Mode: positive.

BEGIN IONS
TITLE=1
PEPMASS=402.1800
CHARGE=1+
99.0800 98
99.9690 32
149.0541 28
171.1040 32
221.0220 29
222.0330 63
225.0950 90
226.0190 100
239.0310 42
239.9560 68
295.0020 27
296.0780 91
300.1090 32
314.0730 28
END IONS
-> No annotation. Retention time: 52.6 min.

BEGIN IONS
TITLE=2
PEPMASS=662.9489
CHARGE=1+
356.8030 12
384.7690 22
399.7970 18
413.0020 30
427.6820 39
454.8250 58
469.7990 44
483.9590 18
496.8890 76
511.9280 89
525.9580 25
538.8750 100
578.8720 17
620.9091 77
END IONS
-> Likely inorganic or metal-containing ion. Retention time: 52.6 min.

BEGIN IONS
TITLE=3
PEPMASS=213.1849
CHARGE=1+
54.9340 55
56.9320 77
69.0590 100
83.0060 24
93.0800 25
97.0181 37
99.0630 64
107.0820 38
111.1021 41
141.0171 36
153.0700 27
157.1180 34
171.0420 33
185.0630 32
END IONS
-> Tentative composition C13H25O2+. Some main peaks are unassigned, so the spectrum may be mixed. Retention time: 52.6 min.

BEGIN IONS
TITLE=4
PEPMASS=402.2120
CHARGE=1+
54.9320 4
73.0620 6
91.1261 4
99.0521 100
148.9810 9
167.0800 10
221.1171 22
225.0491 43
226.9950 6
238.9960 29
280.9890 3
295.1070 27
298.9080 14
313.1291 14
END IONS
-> Likely siloxane background ion. A better scan would help confirm this. Retention time: 52.6 min.

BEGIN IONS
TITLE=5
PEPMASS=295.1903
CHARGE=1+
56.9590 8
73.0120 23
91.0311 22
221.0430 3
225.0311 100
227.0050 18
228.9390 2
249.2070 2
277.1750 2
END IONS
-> Tentative composition C17H27O4+. Another ion of the same compound would help confirm this. Some main peaks are unassigned, so the spectrum may be mixed. Retention time: 52.6 min.

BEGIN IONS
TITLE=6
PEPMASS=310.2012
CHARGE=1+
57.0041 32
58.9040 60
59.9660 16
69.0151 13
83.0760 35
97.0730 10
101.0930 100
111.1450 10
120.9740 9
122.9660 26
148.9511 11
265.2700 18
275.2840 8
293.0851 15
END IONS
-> Tentative composition C17H28NO4+. Some main peaks are unassigned, so the spectrum may be mixed. Retention time: 52.6 min.

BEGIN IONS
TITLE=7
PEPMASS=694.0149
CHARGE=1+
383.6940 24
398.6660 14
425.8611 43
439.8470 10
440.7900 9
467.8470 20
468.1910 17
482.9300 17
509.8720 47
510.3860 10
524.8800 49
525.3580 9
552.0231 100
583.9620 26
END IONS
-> Likely inorganic or metal-containing ion. Retention time: 52.6 min.

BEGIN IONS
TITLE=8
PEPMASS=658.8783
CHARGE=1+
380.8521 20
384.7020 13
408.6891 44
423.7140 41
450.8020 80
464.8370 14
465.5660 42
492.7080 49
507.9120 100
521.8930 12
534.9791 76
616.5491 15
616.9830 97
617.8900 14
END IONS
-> Likely inorganic or metal-containing ion. Retention time: 52.6 min.

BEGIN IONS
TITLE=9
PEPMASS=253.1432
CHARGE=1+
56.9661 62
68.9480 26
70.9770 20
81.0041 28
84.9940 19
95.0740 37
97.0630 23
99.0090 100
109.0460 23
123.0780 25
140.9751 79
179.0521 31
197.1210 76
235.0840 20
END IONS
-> Unknown. Retention time: 52.5 min.

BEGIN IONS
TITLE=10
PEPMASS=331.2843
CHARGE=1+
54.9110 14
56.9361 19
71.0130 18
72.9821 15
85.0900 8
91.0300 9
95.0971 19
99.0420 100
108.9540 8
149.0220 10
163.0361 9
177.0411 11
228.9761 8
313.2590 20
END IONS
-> Tentative composition C19H39O4+. A better scan would help confirm this. Some main peaks are unassigned, so the spectrum may be mixed. Retention time: 52.5 min.

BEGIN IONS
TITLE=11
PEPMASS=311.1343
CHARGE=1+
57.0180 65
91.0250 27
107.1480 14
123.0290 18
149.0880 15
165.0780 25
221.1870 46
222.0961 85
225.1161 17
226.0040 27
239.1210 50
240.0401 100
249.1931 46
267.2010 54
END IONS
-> Likely siloxane background ion. A better scan would help confirm this. Retention time: 52.6 min.

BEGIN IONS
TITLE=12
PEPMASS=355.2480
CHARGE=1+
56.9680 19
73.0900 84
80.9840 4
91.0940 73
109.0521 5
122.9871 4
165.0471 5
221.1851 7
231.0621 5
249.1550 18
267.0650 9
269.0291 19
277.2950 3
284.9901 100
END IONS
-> Tentative composition C20H35O5+. Another ion of the same compound would help confirm this. Some main peaks are unassigned, so the spectrum may be mixed. Retention time: 52.6 min.

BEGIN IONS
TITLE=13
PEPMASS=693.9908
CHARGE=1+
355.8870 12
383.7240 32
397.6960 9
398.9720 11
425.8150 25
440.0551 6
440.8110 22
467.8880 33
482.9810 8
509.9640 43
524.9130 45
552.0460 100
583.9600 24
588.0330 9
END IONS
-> Likely inorganic or metal-containing ion. Retention time: 52.6 min.

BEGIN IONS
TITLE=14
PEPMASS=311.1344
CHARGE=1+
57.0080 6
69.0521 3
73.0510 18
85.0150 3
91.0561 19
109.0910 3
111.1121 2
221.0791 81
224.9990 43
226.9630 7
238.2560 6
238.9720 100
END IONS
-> Likely siloxane background ion. A better scan would help confirm this. Retention time: 52.6 min.

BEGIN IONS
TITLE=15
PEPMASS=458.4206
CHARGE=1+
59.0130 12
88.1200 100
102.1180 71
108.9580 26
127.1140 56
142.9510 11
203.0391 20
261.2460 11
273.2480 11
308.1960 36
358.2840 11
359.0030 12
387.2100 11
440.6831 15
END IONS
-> Tentative composition C27H56NO4+. Some main peaks are unassigned, so the spectrum may be mixed. Retention time: 52.5 min.

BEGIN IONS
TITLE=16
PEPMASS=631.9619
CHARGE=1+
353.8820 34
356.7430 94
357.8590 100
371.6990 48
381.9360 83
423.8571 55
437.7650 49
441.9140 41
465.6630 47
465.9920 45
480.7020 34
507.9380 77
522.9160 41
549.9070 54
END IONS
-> Likely inorganic or metal-containing ion. Retention time: 52.5 min.

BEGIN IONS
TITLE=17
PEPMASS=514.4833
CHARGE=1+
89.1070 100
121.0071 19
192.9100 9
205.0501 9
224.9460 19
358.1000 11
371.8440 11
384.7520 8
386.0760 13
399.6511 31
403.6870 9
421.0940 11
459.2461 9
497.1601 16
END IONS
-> Tentative composition C31H64NO4+. A better scan would help confirm this. Some main peaks are unassigned, so the spectrum may be mixed. Retention time: 52.6 min.

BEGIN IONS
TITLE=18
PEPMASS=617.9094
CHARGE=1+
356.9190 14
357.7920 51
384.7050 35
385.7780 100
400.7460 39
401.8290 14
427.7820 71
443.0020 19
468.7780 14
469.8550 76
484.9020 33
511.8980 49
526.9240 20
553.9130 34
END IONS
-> Likely inorganic or metal-containing ion. Retention time: 52.5 min.

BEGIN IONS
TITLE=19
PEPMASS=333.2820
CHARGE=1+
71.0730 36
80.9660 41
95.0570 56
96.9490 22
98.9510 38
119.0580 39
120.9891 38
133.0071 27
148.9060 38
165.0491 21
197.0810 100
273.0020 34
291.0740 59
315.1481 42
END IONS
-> No annotation. Retention time: 52.6 min.

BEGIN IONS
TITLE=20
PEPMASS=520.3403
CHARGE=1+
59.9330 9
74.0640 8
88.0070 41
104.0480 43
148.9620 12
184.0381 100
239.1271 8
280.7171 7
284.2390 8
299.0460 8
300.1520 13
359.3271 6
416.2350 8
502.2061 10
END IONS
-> Tentative composition C26H51NO7P+. Retention time: 52.6 min.
Fragment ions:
- 184.0381 = C11H6NO2+
- 239.1271 = C13H19O4+

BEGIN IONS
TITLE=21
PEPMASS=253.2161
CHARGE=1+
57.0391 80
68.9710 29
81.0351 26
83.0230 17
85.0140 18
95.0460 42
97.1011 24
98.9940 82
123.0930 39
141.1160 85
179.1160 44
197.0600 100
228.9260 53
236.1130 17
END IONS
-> Tentative composition C16H29O2+. Some main peaks are unassigned, so the spectrum may be mixed. Retention time: 52.6 min.

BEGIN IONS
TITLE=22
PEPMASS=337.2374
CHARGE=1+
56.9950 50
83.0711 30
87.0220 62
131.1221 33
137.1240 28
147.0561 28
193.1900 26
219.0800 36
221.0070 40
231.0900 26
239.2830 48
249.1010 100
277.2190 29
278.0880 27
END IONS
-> Tentative composition C20H33O4+. Some main peaks are unassigned, so the spectrum may be mixed. Retention time: 52.5 min.

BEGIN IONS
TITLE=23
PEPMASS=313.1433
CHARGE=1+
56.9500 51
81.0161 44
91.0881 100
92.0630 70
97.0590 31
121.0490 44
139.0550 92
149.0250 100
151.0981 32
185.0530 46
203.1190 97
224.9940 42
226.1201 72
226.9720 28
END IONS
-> Tentative composition C19H21O4+. Some main peaks are unassigned, so the spectrum may be mixed. Retention time: 52.6 min.

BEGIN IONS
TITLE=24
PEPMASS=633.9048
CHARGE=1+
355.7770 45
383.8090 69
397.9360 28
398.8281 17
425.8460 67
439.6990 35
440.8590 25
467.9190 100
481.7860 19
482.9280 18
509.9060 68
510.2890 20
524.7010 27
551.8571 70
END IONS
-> Likely inorganic or metal-containing ion. Retention time: 52.6 min.

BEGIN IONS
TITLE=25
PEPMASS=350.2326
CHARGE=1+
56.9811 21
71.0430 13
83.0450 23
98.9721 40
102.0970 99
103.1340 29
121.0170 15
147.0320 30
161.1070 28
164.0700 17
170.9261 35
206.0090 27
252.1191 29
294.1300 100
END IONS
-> Tentative composition C20H32NO4+. Some main peaks are unassigned, so the spectrum may be mixed. Retention time: 52.5 min.

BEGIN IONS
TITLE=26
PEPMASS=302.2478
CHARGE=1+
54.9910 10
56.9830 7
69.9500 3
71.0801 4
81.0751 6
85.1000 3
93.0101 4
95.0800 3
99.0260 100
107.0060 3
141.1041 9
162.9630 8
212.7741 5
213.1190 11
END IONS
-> Tentative composition C20H32NO+. Some main peaks are unassigned, so the spectrum may be mixed. Retention time: 52.6 min.

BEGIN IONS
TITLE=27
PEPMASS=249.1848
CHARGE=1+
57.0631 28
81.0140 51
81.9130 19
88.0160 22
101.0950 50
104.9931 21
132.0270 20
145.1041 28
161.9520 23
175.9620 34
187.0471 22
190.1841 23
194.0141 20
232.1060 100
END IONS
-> Tentative composition C16H25O2+. Possibly formed in the source. Some main peaks are unassigned, so the spectrum may be mixed. Retention time: 52.6 min.

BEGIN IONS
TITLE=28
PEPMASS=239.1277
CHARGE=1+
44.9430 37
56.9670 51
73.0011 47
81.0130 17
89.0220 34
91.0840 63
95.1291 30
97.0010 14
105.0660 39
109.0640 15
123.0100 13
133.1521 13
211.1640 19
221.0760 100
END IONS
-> Unknown. Retention time: 52.6 min.

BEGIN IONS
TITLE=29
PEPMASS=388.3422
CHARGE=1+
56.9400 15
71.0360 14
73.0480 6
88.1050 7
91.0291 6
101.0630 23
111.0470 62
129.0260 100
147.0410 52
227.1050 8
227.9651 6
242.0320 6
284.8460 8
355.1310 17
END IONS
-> Tentative composition C22H46NO4+. Some main peaks are unassigned, so the spectrum may be mixed. Retention time: 52.5 min.

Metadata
Species: Homo sapiens
Mass spectrometer: Orbitrap Eclipse
Study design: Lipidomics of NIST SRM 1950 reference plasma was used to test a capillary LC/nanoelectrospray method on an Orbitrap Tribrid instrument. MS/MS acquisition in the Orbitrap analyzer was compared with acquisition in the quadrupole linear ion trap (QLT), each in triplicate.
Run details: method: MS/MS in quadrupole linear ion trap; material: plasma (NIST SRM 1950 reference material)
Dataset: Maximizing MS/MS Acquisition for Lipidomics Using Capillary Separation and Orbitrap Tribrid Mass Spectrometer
Tags: lipidomics, nanoLC, tribrid instrument
